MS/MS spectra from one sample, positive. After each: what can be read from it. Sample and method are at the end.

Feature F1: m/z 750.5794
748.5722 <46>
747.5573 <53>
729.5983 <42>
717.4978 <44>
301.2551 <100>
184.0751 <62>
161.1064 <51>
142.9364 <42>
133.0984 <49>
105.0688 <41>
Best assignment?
A weak lead: PC O-36:4, C44H82NO7P, [M+H-H2O]+. Retention 12.8 min.

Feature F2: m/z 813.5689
811.5421 <9>
753.5206 <13> "C41H74N2O8P+ (loss of C3H8O)"
711.4933 <12>
437.3665 <8>
433.2886 <8>
184.0727 <100> "C5H15NO4P+"
140.0662 <12>
Identity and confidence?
Best ion formula, uncertain: C44H82N2O9P+. (p = 0.57). Retention 13.5 min.

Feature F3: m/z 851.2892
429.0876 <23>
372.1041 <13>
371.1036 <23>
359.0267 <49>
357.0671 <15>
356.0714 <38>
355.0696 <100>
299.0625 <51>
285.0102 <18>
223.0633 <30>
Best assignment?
Likely siloxane background ion. (p = 0.95). Retention 14.3 min.

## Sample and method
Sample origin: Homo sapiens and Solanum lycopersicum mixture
Mass spectrometer: maXis
Sample: extract: 70/30 methanol/water, SPE Oasis HLB; material: mixture of human serum (NIST SRM 1950), human fecal extracts and tomato seedling extract; serum percent: 0
Data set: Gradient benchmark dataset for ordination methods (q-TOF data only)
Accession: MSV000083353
